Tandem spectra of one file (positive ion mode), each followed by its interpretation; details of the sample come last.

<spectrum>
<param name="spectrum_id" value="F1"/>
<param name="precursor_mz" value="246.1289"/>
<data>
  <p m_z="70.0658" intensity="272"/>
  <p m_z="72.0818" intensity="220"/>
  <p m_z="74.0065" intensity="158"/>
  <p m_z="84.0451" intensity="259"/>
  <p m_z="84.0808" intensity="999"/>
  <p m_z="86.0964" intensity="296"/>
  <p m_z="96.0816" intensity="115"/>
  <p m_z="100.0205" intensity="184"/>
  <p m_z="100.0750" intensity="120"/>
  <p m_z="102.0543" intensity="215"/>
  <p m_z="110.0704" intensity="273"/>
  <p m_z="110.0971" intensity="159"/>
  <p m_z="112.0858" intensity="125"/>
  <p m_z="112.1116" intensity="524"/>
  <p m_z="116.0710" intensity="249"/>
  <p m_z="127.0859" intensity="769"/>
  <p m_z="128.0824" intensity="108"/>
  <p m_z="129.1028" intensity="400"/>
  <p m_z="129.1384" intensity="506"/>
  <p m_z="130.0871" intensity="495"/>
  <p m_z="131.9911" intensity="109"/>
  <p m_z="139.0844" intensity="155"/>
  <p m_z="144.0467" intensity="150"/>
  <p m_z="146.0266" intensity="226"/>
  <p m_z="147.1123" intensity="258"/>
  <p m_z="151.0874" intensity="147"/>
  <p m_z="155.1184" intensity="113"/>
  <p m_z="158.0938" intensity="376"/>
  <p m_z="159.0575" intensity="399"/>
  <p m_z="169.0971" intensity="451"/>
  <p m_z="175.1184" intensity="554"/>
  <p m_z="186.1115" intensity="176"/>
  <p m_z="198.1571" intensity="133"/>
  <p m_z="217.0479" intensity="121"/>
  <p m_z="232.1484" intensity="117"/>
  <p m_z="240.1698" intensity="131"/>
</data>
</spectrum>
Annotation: Fragments with one fitting formula: 130.0871 C6H12NO2+, 116.0710 C5H10NO2+, 110.0971 C7H12N+, 96.0816 C6H10N+, 86.0964 C5H12N+, 84.0808 C5H10N+, 84.0451 C4H6NO+, 72.0818 C4H10N+, 70.0658 C4H8N+. Retention time: 0.5 min.

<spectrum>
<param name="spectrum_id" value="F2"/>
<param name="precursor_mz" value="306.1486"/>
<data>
  <p m_z="70.0665" intensity="79"/>
  <p m_z="83.0615" intensity="73" assignment="C4H7N2+"/>
  <p m_z="84.0438" intensity="131" assignment="C4H6NO+"/>
  <p m_z="84.0814" intensity="999" assignment="C5H10N+"/>
  <p m_z="85.0839" intensity="73"/>
  <p m_z="86.0971" intensity="221" assignment="C5H12N+"/>
  <p m_z="102.0550" intensity="92" assignment="C4H8NO2+"/>
  <p m_z="104.0524" intensity="358" assignment="C4H10NS+"/>
  <p m_z="110.0713" intensity="252" assignment="C5H8N3+"/>
  <p m_z="112.1117" intensity="76" assignment="C7H14N+"/>
  <p m_z="116.0709" intensity="132" assignment="C5H10NO2+"/>
  <p m_z="122.0712" intensity="260" assignment="C6H8N3+"/>
  <p m_z="124.0375" intensity="120"/>
  <p m_z="129.1024" intensity="504" assignment="C6H13N2O+"/>
  <p m_z="130.0863" intensity="507" assignment="C6H12NO2+"/>
  <p m_z="131.0831" intensity="121"/>
  <p m_z="136.0752" intensity="350" assignment="C8H10NO+"/>
  <p m_z="141.0661" intensity="72" assignment="C6H9N2O2+"/>
  <p m_z="142.0861" intensity="81" assignment="C7H12NO2+"/>
  <p m_z="144.0482" intensity="109" assignment="C6H10NOS+"/>
  <p m_z="147.1127" intensity="238" assignment="C6H15N2O2+"/>
  <p m_z="150.0593" intensity="87" assignment="C5H12NO2S+"/>
  <p m_z="156.0754" intensity="110"/>
  <p m_z="157.1051" intensity="102" assignment="C9H17S+"/>
  <p m_z="158.0927" intensity="86" assignment="C6H12N3O2+"/>
  <p m_z="159.0580" intensity="102" assignment="C6H11N2OS+"/>
  <p m_z="159.0754" intensity="213" assignment="C6H11N2O3+"/>
  <p m_z="165.0539" intensity="88" assignment="C9H9O3+"/>
  <p m_z="173.0950" intensity="74"/>
  <p m_z="173.1275" intensity="86" assignment="C8H17N2O2+"/>
  <p m_z="175.1183" intensity="133"/>
  <p m_z="213.1277" intensity="75"/>
  <p m_z="216.1272" intensity="90"/>
  <p m_z="270.1257" intensity="117" assignment="C12H20N3O2S+ (loss of 2 H2O)"/>
  <p m_z="288.1391" intensity="80" assignment="C12H22N3O3S+ (loss of H2O)"/>
  <p m_z="306.1513" intensity="79" assignment="C12H24N3O4S+ precursor"/>
</data>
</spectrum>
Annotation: Ion C12H24N3O4S+, likely [M+H]+ of C12H23N3O4S; structure open. (p = 0.80). Retention time: 0.5 min.
Structure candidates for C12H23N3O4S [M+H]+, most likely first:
  12% CSCCC(NC=O)C(=O)NC(CCCCN)C(=O)O (in silico)
  7% CC(=O)NC(CCS)C(=O)NC(CCCCN)C(=O)O
  81% not listed

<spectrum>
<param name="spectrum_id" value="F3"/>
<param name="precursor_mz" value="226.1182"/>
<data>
  <p m_z="70.0655" intensity="66" assignment="C4H8N+"/>
  <p m_z="84.0449" intensity="189" assignment="C4H6NO+"/>
  <p m_z="84.0815" intensity="326" assignment="C5H10N+"/>
  <p m_z="103.0544" intensity="285" assignment="C8H7+"/>
  <p m_z="105.0703" intensity="50" assignment="C8H9+"/>
  <p m_z="107.0490" intensity="126" assignment="C7H7O+"/>
  <p m_z="110.0365" intensity="117" assignment="C6H6O2+•"/>
  <p m_z="110.0708" intensity="231" assignment="C5H8N3+"/>
  <p m_z="116.0497" intensity="142" assignment="C8H6N+"/>
  <p m_z="120.0807" intensity="999" assignment="C8H10N+"/>
  <p m_z="121.0826" intensity="71"/>
  <p m_z="122.0716" intensity="58" assignment="C6H8N3+"/>
  <p m_z="124.0832" intensity="49"/>
  <p m_z="125.0724" intensity="84"/>
  <p m_z="130.0648" intensity="71" assignment="C9H8N+ (loss of CH8N2O3)"/>
  <p m_z="130.0936" intensity="68"/>
  <p m_z="132.0806" intensity="60" assignment="C9H10N+ (loss of CH6N2O3)"/>
  <p m_z="134.0595" intensity="179" assignment="C8H8NO+ (loss of C2H8N2O2)"/>
  <p m_z="135.0313" intensity="162" assignment="C7H5NO2+•"/>
  <p m_z="136.0459" intensity="69"/>
  <p m_z="136.0793" intensity="55"/>
  <p m_z="144.0436" intensity="226" assignment="C9H6NO+ (loss of CH10N2O2)"/>
  <p m_z="153.0413" intensity="121" assignment="C7H7NO3+•"/>
  <p m_z="158.0921" intensity="110" assignment="C6H12N3O2+ (loss of C4H4O)"/>
  <p m_z="161.0456" intensity="216"/>
  <p m_z="162.0542" intensity="411" assignment="C9H8NO2+ (loss of CH8N2O)"/>
  <p m_z="163.0563" intensity="74"/>
  <p m_z="163.0954" intensity="53"/>
  <p m_z="164.0353" intensity="67"/>
  <p m_z="175.1172" intensity="74"/>
  <p m_z="178.0715" intensity="557"/>
  <p m_z="179.0614" intensity="57"/>
  <p m_z="179.1172" intensity="85"/>
  <p m_z="180.1069" intensity="48"/>
  <p m_z="181.0964" intensity="229" assignment="C9H13N2O2+ (loss of CH3NO)"/>
  <p m_z="209.0919" intensity="104" assignment="C10H13N2O3+ (loss of NH3)"/>
</data>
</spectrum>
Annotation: Tentative composition C10H16N3O3+. The call may need more than this one scan. (p = 0.73). Retention time: 0.6 min.

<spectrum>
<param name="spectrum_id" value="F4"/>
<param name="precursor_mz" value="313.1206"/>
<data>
  <p m_z="70.0641" intensity="84" assignment="C4H8N+"/>
  <p m_z="83.0564" intensity="54"/>
  <p m_z="84.0449" intensity="58" assignment="C4H6NO+"/>
  <p m_z="84.0808" intensity="170" assignment="C5H10N+"/>
  <p m_z="86.0969" intensity="103" assignment="C5H12N+"/>
  <p m_z="91.0540" intensity="280" assignment="C7H7+"/>
  <p m_z="95.0511" intensity="63"/>
  <p m_z="97.0646" intensity="55" assignment="C6H9O+"/>
  <p m_z="105.0693" intensity="55" assignment="C8H9+"/>
  <p m_z="109.0661" intensity="58" assignment="C7H9O+"/>
  <p m_z="110.0694" intensity="87"/>
  <p m_z="119.0486" intensity="161" assignment="C8H7O+"/>
  <p m_z="120.0785" intensity="69"/>
  <p m_z="123.0802" intensity="89" assignment="C8H11O+"/>
  <p m_z="124.0433" intensity="56" assignment="C3H10NO2S+"/>
  <p m_z="129.1030" intensity="94" assignment="C6H13N2O+"/>
  <p m_z="130.0847" intensity="64"/>
  <p m_z="132.0997" intensity="62"/>
  <p m_z="136.0758" intensity="999" assignment="C8H10NO+"/>
  <p m_z="140.0692" intensity="85"/>
  <p m_z="147.1167" intensity="88" assignment="C11H15+"/>
  <p m_z="149.0576" intensity="75"/>
  <p m_z="158.0909" intensity="88"/>
  <p m_z="163.1225" intensity="69" assignment="C10H15N2+"/>
  <p m_z="165.0533" intensity="78"/>
  <p m_z="175.1203" intensity="90"/>
  <p m_z="177.0534" intensity="91"/>
  <p m_z="210.0966" intensity="51"/>
  <p m_z="253.1035" intensity="54"/>
  <p m_z="268.1641" intensity="71"/>
</data>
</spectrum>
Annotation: Tentative composition C14H21N2O4S+. This scan alone may not settle the call. (p = 0.72). Retention time: 1.3 min.
Structure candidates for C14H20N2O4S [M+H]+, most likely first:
  22% Tyr-Met, CSCCC(NC(=O)C(N)Cc1ccc(O)cc1)C(=O)O
  16% Methionyl-tyrosine, CSCCC(N)C(=O)NC(Cc1ccc(O)cc1)C(=O)O
  62% not listed

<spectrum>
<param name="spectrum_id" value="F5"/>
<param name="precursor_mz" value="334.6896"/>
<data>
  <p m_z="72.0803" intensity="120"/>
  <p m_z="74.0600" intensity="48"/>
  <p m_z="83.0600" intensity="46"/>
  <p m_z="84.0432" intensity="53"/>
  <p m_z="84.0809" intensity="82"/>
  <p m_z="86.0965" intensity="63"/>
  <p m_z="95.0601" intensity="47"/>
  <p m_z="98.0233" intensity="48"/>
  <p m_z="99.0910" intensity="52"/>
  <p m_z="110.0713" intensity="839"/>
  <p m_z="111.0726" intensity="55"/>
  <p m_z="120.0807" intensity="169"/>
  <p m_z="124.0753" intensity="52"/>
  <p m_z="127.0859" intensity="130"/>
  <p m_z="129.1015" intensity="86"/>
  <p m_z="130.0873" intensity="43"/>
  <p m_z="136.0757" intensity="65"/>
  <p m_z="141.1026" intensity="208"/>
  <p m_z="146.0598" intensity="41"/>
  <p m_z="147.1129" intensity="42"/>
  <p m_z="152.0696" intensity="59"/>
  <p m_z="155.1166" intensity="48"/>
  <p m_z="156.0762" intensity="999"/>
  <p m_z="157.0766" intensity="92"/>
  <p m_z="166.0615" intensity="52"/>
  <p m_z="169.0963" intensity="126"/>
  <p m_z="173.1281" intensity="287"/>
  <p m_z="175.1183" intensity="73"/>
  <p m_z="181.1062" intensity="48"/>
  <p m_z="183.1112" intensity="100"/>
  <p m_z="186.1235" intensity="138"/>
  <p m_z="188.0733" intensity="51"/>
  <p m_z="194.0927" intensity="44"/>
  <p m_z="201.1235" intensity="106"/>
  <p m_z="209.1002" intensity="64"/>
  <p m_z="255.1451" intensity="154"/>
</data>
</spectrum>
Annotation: Fragments with one fitting formula: 120.0807 C8H10N+, 99.0910 C5H11N2+, 86.0965 C5H12N+, 84.0809 C5H10N+, 72.0803 C4H10N+. Retention time: 2.5 min.

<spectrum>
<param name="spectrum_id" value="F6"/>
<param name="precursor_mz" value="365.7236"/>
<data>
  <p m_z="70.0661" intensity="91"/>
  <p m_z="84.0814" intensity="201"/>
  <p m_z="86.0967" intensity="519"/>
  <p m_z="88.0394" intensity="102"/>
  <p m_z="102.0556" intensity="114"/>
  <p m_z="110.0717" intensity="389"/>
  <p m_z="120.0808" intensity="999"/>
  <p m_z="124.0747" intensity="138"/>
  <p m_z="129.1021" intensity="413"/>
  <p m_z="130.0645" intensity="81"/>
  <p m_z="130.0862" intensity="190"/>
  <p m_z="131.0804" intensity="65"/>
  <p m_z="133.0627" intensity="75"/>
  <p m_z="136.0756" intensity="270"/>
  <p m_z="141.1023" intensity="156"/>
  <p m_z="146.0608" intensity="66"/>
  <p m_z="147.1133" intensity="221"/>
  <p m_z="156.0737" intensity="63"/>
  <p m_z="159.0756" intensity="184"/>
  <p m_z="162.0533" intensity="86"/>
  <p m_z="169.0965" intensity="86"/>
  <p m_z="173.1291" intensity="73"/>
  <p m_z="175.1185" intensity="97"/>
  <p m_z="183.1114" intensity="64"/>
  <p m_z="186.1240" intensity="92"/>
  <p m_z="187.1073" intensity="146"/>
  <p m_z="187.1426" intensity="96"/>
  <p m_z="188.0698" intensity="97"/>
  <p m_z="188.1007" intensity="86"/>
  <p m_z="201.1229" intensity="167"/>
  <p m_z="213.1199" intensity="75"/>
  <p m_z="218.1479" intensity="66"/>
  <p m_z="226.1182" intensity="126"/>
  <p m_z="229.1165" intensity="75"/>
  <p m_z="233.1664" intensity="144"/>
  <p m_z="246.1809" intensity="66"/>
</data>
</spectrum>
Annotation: Fragments with one fitting formula: 131.0804 C5H11N2O2+, 120.0808 C8H10N+, 102.0556 C4H8NO2+, 88.0394 C3H6NO2+, 86.0967 C5H12N+, 84.0814 C5H10N+, 70.0661 C4H8N+. Retention time: 2.6 min.

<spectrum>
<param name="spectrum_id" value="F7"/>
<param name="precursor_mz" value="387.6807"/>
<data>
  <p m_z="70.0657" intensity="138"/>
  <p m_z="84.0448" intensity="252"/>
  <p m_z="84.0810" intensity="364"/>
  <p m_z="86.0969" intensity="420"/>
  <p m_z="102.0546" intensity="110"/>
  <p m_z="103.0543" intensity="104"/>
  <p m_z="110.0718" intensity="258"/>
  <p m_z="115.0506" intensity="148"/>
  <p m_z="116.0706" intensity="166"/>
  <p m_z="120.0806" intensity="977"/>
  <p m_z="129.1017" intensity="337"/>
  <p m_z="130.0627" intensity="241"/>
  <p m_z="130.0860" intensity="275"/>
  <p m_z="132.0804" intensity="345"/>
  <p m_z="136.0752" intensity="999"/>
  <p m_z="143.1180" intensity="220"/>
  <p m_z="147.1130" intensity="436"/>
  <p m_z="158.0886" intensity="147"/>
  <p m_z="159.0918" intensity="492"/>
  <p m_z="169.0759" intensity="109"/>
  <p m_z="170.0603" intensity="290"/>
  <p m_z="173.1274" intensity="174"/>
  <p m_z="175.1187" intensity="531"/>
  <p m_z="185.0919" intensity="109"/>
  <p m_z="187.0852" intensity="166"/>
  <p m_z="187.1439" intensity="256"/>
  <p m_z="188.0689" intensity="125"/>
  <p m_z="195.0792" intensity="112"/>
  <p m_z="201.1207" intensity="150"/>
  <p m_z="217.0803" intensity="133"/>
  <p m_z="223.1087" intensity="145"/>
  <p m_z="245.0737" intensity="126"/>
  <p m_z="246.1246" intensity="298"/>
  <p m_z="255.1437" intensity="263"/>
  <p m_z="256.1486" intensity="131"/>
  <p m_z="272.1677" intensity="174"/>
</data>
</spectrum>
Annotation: Fragments with one fitting formula: 159.0918 C10H11N2+, 132.0804 C9H10N+, 120.0806 C8H10N+, 116.0706 C5H10NO2+, 103.0543 C8H7+, 102.0546 C4H8NO2+, 86.0969 C5H12N+, 84.0810 C5H10N+, 84.0448 C4H6NO+, 70.0657 C4H8N+. Retention time: 2.7 min.

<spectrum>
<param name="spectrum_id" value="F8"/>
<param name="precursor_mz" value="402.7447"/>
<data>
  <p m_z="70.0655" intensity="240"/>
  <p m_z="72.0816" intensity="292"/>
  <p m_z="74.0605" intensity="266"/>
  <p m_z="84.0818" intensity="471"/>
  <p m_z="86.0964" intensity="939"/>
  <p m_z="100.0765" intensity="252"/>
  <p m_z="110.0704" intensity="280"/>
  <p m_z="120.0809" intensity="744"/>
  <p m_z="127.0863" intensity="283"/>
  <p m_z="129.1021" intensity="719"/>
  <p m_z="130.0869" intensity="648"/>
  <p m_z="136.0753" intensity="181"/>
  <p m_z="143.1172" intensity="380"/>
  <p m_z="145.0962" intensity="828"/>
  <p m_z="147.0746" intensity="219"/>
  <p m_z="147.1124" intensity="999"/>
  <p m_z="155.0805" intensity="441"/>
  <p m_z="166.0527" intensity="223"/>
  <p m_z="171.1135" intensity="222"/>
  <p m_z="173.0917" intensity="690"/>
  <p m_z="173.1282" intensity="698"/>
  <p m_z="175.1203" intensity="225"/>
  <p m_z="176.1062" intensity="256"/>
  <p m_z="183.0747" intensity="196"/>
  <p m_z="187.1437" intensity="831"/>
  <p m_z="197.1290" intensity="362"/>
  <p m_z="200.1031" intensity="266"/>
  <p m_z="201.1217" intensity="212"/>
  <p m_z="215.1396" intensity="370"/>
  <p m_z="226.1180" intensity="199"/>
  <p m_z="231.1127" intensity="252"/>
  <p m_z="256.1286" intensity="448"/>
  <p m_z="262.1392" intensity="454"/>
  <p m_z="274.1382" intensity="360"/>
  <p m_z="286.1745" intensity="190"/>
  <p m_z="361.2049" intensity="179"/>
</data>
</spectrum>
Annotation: Fragments with one fitting formula: 147.1124 C6H15N2O2+, 145.0962 C6H13N2O2+, 120.0809 C8H10N+, 100.0765 C5H10NO+, 86.0964 C5H12N+, 84.0818 C5H10N+, 74.0605 C3H8NO+, 72.0816 C4H10N+, 70.0655 C4H8N+. Retention time: 2.8 min.

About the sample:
Organism: Mus musculus
Acquired on: maXis
Preparation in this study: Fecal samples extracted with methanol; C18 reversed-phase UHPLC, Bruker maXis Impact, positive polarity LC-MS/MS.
Extract: methanol
Method: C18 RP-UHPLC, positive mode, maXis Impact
Material: feces
Dataset: SEED Mouse Fecal
